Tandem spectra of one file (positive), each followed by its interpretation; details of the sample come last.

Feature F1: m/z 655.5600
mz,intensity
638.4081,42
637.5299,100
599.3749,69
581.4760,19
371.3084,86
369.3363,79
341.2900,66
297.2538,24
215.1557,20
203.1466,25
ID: Composition C43H75O4+; not identified further. This scan alone may not settle the call. Some main peaks are unassigned, so the spectrum may be mixed. Observed at 1870 s.

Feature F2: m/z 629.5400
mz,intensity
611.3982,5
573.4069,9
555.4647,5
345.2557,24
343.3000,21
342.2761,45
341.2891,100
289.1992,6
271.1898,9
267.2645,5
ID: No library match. Formula candidates: C36H73N2O6+, score 0.12. Observed at 2198 s.

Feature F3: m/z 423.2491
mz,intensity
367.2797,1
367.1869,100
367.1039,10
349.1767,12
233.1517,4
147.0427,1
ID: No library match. Formula candidates: C27H35O4+, score 0.85. Neutral losses: C4H8 to 367.1869. Observed at 1874 s.

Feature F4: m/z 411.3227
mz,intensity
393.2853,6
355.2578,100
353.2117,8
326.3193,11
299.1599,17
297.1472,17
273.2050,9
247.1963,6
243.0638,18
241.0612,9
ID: Composition C28H43O2+; not identified further. This scan alone may not settle the call. Some main peaks are unassigned, so the spectrum may be mixed. Observed at 1789 s.

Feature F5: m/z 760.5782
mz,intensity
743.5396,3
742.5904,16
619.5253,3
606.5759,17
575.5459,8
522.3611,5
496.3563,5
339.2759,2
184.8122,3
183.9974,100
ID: Composition C42H83NO8P+; not identified further. This scan alone may not settle the call. Some main peaks are unassigned, so the spectrum may be mixed. Observed at 1753 s.

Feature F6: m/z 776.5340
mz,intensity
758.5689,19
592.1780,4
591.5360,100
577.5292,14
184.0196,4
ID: Tentative composition C41H79NO10P+. This scan alone may not settle the call. Observed at 1668 s.

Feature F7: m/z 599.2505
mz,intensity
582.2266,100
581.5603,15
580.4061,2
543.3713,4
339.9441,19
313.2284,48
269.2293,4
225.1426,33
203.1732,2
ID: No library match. Formula candidates: C35H39N2O5S+, score 0.12; C33H40N2NaO5S+, score 0.10. Observed at 1834 s.

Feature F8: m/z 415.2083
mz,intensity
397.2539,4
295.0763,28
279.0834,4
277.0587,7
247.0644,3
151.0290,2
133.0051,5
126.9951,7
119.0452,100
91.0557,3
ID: Tentative composition C24H31O6+. This scan alone may not settle the call. Some main peaks are unassigned, so the spectrum may be mixed. Observed at 1905 s.

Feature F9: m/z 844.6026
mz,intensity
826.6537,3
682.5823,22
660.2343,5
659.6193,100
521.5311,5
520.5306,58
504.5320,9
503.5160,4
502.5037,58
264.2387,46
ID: Tentative composition C46H86NO12+. This scan alone may not settle the call. Observed at 2180 s.

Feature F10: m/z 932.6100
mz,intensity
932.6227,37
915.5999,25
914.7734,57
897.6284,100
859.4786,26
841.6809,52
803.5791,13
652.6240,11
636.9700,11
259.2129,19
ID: Tentative composition C49H91NO13P+. This scan alone may not settle the call. Some main peaks are unassigned, so the spectrum may be mixed. Observed at 1672 s.

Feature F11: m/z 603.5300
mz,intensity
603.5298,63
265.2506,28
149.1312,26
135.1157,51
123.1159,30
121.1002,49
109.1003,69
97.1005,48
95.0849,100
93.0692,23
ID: Ion C39H71O4+, likely [M+H-H2O]+ of C39H72O5; structure open. Estimated probability 0.90. Observed at 1946 s.

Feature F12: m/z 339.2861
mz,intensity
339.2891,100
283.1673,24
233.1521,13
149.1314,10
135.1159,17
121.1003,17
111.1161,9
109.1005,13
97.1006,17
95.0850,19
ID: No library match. Formula: undetermined. Small ions: 135.1159 C10H15+, 121.1003 C9H13+, 111.1161 C8H15+, 109.1005 C8H13+, 97.1006 C7H13+, 95.0850 C7H11+. Observed at 1726 s.

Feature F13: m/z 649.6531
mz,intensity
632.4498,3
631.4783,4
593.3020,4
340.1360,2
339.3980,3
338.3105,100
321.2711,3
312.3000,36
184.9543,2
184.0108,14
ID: Tentative composition C42H85N2O2+. This scan alone may not settle the call. Some main peaks are unassigned, so the spectrum may be mixed. Observed at 1770 s.

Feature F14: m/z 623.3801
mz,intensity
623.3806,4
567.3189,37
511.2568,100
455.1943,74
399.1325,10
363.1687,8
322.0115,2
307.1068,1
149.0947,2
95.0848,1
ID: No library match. Formula candidates: C38H56O5P+, score 0.32. Neutral losses: C4H8 to 567.3189. Observed at 1983 s.

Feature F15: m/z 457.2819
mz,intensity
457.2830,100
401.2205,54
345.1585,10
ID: Assigned ions: 401.2205 C24H34O3P+, 345.1585 C20H26O3P+. Ion C28H42O3P+, likely [M+H]+ of C28H41O3P; structure open. Estimated probability 0.71. Observed at 1764 s.
Chance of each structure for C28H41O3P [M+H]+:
- 0.27 CC(C)(C)c1cc(C(C)(C)C)c2op(O)oc3c(C(C)(C)C)cc(C(C)(C)C)cc3c2c1
- 0.73 something else

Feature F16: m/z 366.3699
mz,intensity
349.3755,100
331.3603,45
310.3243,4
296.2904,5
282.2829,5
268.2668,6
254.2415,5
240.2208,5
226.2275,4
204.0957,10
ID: Composition C24H48NO+; not identified further. This scan alone may not settle the call. Some main peaks are unassigned, so the spectrum may be mixed. Observed at 2015 s.

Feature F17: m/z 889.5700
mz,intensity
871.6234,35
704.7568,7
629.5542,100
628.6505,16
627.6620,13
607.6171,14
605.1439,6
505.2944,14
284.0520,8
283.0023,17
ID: Tentative composition C47H86O13P+. Observed at 1788 s.

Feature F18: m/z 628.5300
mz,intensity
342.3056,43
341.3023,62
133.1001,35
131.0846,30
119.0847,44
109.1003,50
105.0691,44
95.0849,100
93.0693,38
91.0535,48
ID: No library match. Formula: undetermined. Small ions: 133.1001 C10H13+, 131.0846 C10H11+, 119.0847 C9H11+, 109.1003 C8H13+, 105.0691 C8H9+, 95.0849 C7H11+, 93.0693 C7H9+, 91.0535 C7H7+. Observed at 2133 s.

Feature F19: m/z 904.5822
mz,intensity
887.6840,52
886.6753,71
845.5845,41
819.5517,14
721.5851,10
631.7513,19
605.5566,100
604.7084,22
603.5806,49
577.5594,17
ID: Assigned ions: 845.5845 C46H86O11P+, 721.5851 C44H82O5P+, 605.5566 C36H78O4P+. Tentatively the lipid PI 38:4 (C47H83O13P, [M+NH4]+). Observed at 2172 s.

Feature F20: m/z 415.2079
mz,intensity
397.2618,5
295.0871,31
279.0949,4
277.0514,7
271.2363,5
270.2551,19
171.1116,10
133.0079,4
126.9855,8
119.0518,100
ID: Tentative composition C24H31O6+. This scan alone may not settle the call. Some main peaks are unassigned, so the spectrum may be mixed. Observed at 1779 s.

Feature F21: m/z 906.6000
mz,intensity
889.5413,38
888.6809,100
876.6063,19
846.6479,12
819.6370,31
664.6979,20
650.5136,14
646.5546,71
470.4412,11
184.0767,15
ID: Tentative composition C47H89NO13P+. Observed at 1752 s.

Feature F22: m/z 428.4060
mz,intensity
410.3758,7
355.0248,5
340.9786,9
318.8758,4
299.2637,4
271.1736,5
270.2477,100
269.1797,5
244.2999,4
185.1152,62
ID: Tentative composition C26H54NO3+. Observed at 2032 s.

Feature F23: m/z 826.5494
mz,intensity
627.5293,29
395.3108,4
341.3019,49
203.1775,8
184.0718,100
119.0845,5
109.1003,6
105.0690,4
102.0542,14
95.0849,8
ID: Ion C45H81NO10P+, likely [M+H]+ of C45H80NO10P; structure open. This scan alone may not settle the call. Estimated probability 0.85. Observed at 1699 s.
Chance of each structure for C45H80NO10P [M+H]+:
- 0.20 CCCCCC=CCC=CCC=CCC=CCCCC(=O)OC(COC(=O)CCCCCCCCCCCCCCCCC)COP(=O)(O)OCCNCC(=O)O
- 0.80 something else

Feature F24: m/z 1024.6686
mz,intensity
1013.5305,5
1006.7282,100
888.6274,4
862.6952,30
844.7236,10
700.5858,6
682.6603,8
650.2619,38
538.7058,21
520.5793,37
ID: Tentative composition C52H98NO18+. This scan alone may not settle the call. Some main peaks are unassigned, so the spectrum may be mixed. Observed at 2162 s.

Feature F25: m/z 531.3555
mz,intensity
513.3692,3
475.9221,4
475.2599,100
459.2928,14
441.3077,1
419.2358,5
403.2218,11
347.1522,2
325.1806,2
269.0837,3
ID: Tentative composition C32H52O4P+. This scan alone may not settle the call. Some main peaks are unassigned, so the spectrum may be mixed. Observed at 1708 s.

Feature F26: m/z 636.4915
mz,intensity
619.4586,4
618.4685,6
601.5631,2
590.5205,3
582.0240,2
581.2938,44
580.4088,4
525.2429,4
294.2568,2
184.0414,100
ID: Tentative composition C34H71NO7P+. This scan alone may not settle the call. Estimated probability 0.72. Observed at 1902 s.

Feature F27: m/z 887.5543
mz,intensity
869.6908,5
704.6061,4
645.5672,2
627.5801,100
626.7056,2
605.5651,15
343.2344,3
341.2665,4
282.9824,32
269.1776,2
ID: Tentatively the lipid PI 38:4 (C47H83O13P, [M+H]+). This scan alone may not settle the call. Estimated probability 0.66. Observed at 1974 s.

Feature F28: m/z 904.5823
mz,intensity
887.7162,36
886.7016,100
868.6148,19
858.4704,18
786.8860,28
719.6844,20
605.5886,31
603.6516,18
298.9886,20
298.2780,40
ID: Tentative composition C47H87NO13P+. Some main peaks are unassigned, so the spectrum may be mixed. Observed at 1842 s.

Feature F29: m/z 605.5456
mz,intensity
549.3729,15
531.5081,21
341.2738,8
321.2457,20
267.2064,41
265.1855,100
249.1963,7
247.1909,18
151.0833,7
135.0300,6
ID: Composition C39H73O4+; not identified further. This scan alone may not settle the call. Observed at 1937 s.

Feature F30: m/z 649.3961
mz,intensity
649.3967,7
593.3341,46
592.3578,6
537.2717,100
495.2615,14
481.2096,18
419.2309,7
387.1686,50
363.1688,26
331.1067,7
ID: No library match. Formula candidates: C40H58O5P+, score 0.39; C30H57N4O11+, score 0.15. Neutral losses: C4H8 to 593.3341. Observed at 2025 s.

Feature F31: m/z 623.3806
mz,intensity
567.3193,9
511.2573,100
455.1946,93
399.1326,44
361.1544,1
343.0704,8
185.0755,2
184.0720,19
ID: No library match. Formula candidates: C38H56O5P+, score 0.40. Observed at 1780 s.

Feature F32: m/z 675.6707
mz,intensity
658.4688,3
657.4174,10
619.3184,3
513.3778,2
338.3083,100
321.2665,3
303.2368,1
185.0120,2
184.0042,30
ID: Tentative composition C44H87N2O2+. This scan alone may not settle the call. Observed at 1804 s.

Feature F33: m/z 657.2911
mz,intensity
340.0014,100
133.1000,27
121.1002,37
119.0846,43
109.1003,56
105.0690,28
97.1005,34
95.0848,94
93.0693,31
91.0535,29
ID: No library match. Formula: undetermined. Small ions: 121.1002 C9H13+, 119.0846 C9H11+, 109.1003 C8H13+, 105.0690 C8H9+, 97.1005 C7H13+, 95.0848 C7H11+, 93.0693 C7H9+, 91.0535 C7H7+. Observed at 1771 s.

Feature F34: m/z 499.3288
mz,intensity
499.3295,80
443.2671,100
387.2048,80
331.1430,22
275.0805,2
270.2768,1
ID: Assigned ions: 443.2671 C27H40O3P+, 387.2048 C23H32O3P+, 331.1430 C19H24O3P+. Tentative composition C31H48O3P+. Estimated probability 0.59. Observed at 1764 s.

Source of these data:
Organism or sample type: Homo sapiens
Instrument: LTQ Orbitrap Velos
Preparation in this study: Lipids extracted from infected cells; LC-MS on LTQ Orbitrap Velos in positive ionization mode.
Sample: dose: MOI 5; strain: 2B4; method: lipidomics, positive ionization, LTQ Orbitrap Velos; material: cells; time: 60 h post-infection; treatment: icSARS-CoV delta ORF6 mutant infection
Title: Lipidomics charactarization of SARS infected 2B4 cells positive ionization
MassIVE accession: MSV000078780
